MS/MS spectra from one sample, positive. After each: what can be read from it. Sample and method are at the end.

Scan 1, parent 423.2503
180.9889 [100] "C4H6O6P+"
239.1457 [86]
421.3548 [79]
133.0852 [42] "C6H13O3+"
423.2541 [41] "precursor"
237.0508 [35] "C8H14O6P+ loss of C12H26O"
85.1007 [31] "C6H13+"
89.0604 [31] "C4H9O2+"
367.1830 [29]
349.1758 [27] "C16H30O6P+ loss of C4H10O"
Call: [M+H]+ of C20H39O7P; best candidate, uncertain: dibutyl 2-dibutoxyphosphorylbutanedioate, CCCCOC(=O)CC(C(=O)OCCCC)P(=O)(OCCCC)OCCCC. Elutes at 6.8 min.
Possible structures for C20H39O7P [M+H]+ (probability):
dibutyl 2-dibutoxyphosphorylbutanedioate, CCCCOC(=O)CC(C(=O)OCCCC)P(=O)(OCCCC)OCCCC, p=58%
(1,4-dioctoxy-1,4-dioxobutan-2-yl)phosphonic acid, CCCCCCCCOC(=O)CC(C(=O)OCCCCCCCC)P(=O)(O)O, p=9%
2-dioctoxyphosphorylbutanedioic acid, CCCCCCCCOP(=O)(OCCCCCCCC)C(CC(=O)O)C(=O)O, p=4%
something else, p=29%

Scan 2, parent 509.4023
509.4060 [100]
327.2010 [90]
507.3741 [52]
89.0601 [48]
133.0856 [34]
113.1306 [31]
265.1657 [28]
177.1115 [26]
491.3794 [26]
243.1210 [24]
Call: Ion formula probably C27H57O8+. This scan alone may not settle the call. Elutes at 6.6 min.

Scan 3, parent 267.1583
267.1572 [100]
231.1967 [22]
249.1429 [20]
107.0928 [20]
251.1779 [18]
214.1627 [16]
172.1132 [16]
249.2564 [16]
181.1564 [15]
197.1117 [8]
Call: Ion formula probably C15H23O4+. Possibly formed in the source. Some main peaks are unassigned, so the spectrum may be mixed. Elutes at 6.4 min.

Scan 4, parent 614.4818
614.4808 [100] "precursor"
133.0843 [52] "C6H13O3+"
177.1129 [41] "C8H17O4+"
597.4606 [37] "C31H65O10+ loss of NH3"
612.4648 [23]
191.1516 [22]
107.0853 [20] "C8H11+"
242.1981 [20]
598.4090 [18]
343.1763 [17]
Call: Ion formula C31H68NO10+; adduct and structure open. Class: Organooxygen compounds. This scan alone may not settle the call. Elutes at 6.5 min.

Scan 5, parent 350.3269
151.0965 [100] "C6H15O4+ loss of C13H29N"
333.3001 [66] "C19H41O4+ loss of NH3"
89.0608 [20]
133.0854 [18]
334.3028 [17]
151.0710 [16]
173.1463 [14]
183.0317 [13]
246.0904 [13]
91.0557 [12] "C7H7+"
Call: Tentatively 2-[2-(2-tridecoxyethoxy)ethoxy]ethanol, CCCCCCCCCCCCCOCCOCCOCCO or a related isomer (C19H40O4, [M+NH4]+). Elutes at 6.9 min.
Possible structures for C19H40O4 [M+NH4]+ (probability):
2-[2-(2-tridecoxyethoxy)ethoxy]ethanol, CCCCCCCCCCCCCOCCOCCOCCO, p=61%
something else, p=39%

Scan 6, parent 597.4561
597.4601 [100] "precursor"
133.0850 [63] "C6H13O3+"
415.2556 [37] "C18H39O10+ loss of C13H26"
283.1768 [30] "C12H27O7+"
89.0603 [30] "C4H9O2+"
265.1632 [23] "C12H25O6+"
315.2885 [22] "C19H39O3+"
271.2639 [18] "C17H35O2+"
221.1405 [16] "C10H21O5+"
177.1183 [15]
Call: Ion formula probably C31H65O10+. Elutes at 6.8 min.
Possible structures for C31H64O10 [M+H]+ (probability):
CCCCCCCCCCCCCOCCOCCOCCOCCOCCOCCOCCOCCOCCO, p=19%
CCCCCCCC(CCCCC)OCCOCCOCCOCCOCCOCCOCCOCCOCCO, p=7%
CCCCCCCCCCC(C)COCCOCCOCCOCCOCCOCCOCCOCCOCCO, p=4%
something else, p=70%

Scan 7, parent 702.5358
702.5357 [100] "precursor"
133.0858 [17] "C6H13O3+"
89.0600 [9] "C4H9O2+"
685.5117 [9] "C35H73O12+ loss of NH3"
177.1114 [8] "C8H17O4+"
700.4473 [6]
183.2108 [6] "C13H27+"
227.1289 [5] "C12H19O4+"
683.4584 [5]
315.2872 [5] "C19H39O3+"
Call: Ion formula probably C35H76NO12+. Elutes at 6.6 min.
Possible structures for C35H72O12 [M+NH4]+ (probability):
CCCCCCCCCCCCCOCCOCCOCCOCCOCCOCCOCCOCCOCCOCCOCCO, p=19%
CC(C)CCCCCCCCCCOCCOCCOCCOCCOCCOCCOCCOCCOCCOCCOCCO, p=7%
something else, p=74%

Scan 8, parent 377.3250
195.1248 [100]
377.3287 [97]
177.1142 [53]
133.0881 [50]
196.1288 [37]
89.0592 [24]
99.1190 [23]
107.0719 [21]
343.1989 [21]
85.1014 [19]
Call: Ion formula probably C21H45O5+. Possibly formed in the source. Elutes at 6.8 min.

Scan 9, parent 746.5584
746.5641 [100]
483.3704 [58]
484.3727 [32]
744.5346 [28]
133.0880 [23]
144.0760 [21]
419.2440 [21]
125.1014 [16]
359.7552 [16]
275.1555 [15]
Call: Ion formula probably C37H80NO13+. This scan alone may not settle the call. Elutes at 6.5 min.

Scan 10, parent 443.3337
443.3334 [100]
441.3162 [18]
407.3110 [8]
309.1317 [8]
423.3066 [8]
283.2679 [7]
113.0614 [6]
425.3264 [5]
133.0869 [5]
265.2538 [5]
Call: Precursor loses H2O to 425.3264, 2 H2O to 407.3110. Low-mass fragments fit 113.0614 C6H9O2+. Formula: undetermined. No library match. Elutes at 6.5 min.

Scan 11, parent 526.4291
526.4296 [100] "precursor"
509.4048 [61] "C27H57O8+ loss of NH3"
245.1358 [43] "C12H21O5+"
133.0882 [36]
227.1229 [34]
89.0605 [27]
337.2722 [24]
510.4100 [20]
327.2043 [20] "C14H31O8+ loss of C13H29N"
189.1067 [16]
Call: Ion formula probably C27H60NO8+. This scan alone may not settle the call. Elutes at 6.6 min.

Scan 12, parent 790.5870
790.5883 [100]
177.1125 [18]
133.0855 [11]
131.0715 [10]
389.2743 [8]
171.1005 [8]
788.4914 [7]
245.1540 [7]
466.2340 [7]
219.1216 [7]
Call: Ion formula probably C39H84NO14+. The call may need more than this one scan. Elutes at 6.5 min.

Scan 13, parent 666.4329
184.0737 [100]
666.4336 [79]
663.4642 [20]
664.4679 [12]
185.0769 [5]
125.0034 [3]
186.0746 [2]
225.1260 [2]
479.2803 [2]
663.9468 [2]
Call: Probably PC 25:1;O2, C33H64NO10P, as [M+H]+. Elutes at 6.5 min.

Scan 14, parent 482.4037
465.3787 [100] "C25H53O7+ loss of NH3"
482.4033 [67] "precursor"
466.3848 [40]
221.1404 [27]
283.1781 [25] "C12H27O7+ loss of C13H29N"
177.1123 [21]
133.0867 [18]
135.0847 [17]
178.1160 [16]
161.1200 [16]
Call: C25H56NO7+; most likely C25H52O7 as [M+NH4]+. No structure assigned. This scan alone may not settle the call. Elutes at 6.6 min.
Possible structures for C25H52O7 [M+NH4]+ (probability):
CCCCCCCCCCCCCOCCOCCOCCOCCOCCOCCO, p=24%
CC(C)CCCCCCCCCCOCCOCCOCCOCCOCCOCCO, p=11%
something else, p=65%

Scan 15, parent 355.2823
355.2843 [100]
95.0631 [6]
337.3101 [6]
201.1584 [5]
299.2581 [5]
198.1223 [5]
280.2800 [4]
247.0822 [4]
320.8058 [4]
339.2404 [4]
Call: Ion formula probably C21H39O4+. This scan alone may not settle the call. Elutes at 6.7 min.

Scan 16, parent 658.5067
658.5098 [100] "precursor"
133.0861 [27] "C6H13O3+"
453.3339 [27]
655.4019 [24]
227.1364 [22]
318.2103 [21] "C19H28NO3+"
455.3460 [19]
84.0562 [17]
345.1746 [17] "C13H29O10+"
191.1073 [17] "C12H15O2+"
Call: Ion formula probably C33H72NO11+. This scan alone may not settle the call. Elutes at 6.5 min.

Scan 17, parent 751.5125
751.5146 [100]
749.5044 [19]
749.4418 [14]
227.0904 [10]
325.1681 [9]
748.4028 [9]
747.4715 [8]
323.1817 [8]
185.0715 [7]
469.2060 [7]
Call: Ion formula probably C37H76NaO13+. Another ion of the same compound would help confirm this. Elutes at 6.5 min.

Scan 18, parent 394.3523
377.3277 [100] "C21H45O5+ loss of NH3"
378.3373 [44]
195.1228 [21] "C8H19O5+ loss of C13H29N"
183.2154 [13]
133.0856 [13]
89.0595 [9]
177.1138 [8]
251.2081 [7]
177.1343 [7]
196.1252 [7]
Call: Ion formula probably C21H48NO5+. Elutes at 6.8 min.
Possible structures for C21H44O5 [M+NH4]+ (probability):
2-[2-[2-(2-tridecoxyethoxy)ethoxy]ethoxy]ethanol, CCCCCCCCCCCCCOCCOCCOCCOCCO, p=38%
something else, p=62%

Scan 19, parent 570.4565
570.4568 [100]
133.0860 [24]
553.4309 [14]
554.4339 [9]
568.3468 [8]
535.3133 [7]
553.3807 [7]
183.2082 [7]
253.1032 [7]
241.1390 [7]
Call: Ion formula probably C29H64NO9+. This scan alone may not settle the call. Elutes at 6.6 min.

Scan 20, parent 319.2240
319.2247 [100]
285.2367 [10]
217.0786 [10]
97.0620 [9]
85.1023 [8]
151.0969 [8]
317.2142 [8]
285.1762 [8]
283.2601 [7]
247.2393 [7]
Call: Ion formula probably C20H31O3+. This scan alone may not settle the call. Elutes at 6.4 min.

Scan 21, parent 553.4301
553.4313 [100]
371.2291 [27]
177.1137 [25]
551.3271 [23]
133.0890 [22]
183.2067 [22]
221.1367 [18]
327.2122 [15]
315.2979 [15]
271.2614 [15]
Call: Ion formula C29H61O9+; adduct and structure open. This scan alone may not settle the call. Some main peaks are unassigned, so the spectrum may be mixed. Elutes at 6.7 min.

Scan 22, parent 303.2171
145.0864 [100] "C7H13O3+ loss of C9H18O2"
89.0238 [25] "C3H5O3+"
201.1472 [12] "C11H21O3+ loss of C5H10O2"
146.0881 [10]
219.1612 [5] "C11H23O4+ loss of C5H8O"
303.2199 [3] "precursor"
145.1540 [3]
173.0832 [3]
202.1499 [3]
90.0243 [2]
Call: Ion formula probably C16H31O5+. This scan alone may not settle the call. Elutes at 6.7 min.

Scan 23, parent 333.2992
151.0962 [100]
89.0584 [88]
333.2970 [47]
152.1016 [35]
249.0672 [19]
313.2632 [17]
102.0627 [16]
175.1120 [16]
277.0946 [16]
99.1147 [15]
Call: C19H41O4+; most likely C19H40O4 as [M+H]+. No structure assigned. Elutes at 6.9 min.

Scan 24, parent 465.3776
283.1758 [100] "C12H27O7+ loss of C13H26"
465.3787 [97] "precursor"
133.0864 [61]
177.1109 [48]
89.0597 [35]
463.2984 [20]
183.1151 [19] "C14H15+"
284.1691 [19]
271.2666 [19]
421.3508 [16] "C23H49O6+ loss of C2H4O"
Call: Ion formula probably C25H53O7+. Elutes at 6.9 min.
Possible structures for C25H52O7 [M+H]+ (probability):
CCCCCCCCCCCCCOCCOCCOCCOCCOCCOCCO, p=35%
CCCCCCCCC(CCCC)OCCOCCOCCOCCOCCOCCO, p=6%
CCCCCCCC(CCCCC)OCCOCCOCCOCCOCCOCCO, p=5%
CC(C)CCCCCCCCCCOCCOCCOCCOCCOCCOCCO, p=4%
something else, p=50%

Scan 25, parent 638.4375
184.0741 [100]
638.4371 [48] "precursor"
185.0751 [21]
469.2388 [18]
245.1446 [17]
239.1530 [16]
104.1088 [14] "C5H14NO+"
636.3801 [14]
137.1286 [13]
187.1171 [13]
Call: Ion formula probably C32H65NO9P+. Elutes at 6.4 min.

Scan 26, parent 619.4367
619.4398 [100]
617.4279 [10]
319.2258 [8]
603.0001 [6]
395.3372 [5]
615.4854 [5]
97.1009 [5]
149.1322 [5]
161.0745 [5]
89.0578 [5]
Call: Ion formula C31H64NaO10+; adduct and structure open. Another ion of the same compound would help confirm this. Elutes at 6.5 min.

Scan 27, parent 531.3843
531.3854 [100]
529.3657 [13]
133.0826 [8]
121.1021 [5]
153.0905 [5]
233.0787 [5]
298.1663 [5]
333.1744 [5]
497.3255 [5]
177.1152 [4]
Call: Low-mass fragments fit 121.1021 C9H13+. Formula: undetermined. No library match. Elutes at 6.5 min.

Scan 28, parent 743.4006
483.3669 [100] "C28H51O6+"
484.3757 [32]
133.0856 [14] "C6H13O3+"
725.3812 [11] "C34H62O14P+ loss of H2O"
125.0936 [11]
189.1119 [9] "C9H17O4+"
261.1552 [9]
245.1340 [8] "C19H17+"
240.2403 [7]
239.2367 [7] "C16H31O+"
Call: Probably PI 25:1;O2, C34H63O15P, as [M+H]+. Elutes at 6.4 min.

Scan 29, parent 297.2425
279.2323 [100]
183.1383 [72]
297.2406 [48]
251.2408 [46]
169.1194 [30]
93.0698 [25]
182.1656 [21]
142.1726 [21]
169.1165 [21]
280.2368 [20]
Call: Ion formula probably C18H33O3+. Elutes at 6.4 min.

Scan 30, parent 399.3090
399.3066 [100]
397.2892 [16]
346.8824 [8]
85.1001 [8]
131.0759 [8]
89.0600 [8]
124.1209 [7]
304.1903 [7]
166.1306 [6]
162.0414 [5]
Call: Low-mass fragments fit 89.0600 C4H9O2+, 85.1001 C6H13+. Formula: undetermined. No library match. Elutes at 6.6 min.

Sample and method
Acquired on: maXis
This injection: run type: blank; method: reverse phase C18, positive ESI, Maxis Impact II
Project: Lululemon clothes study
Keywords: clothes, beauty
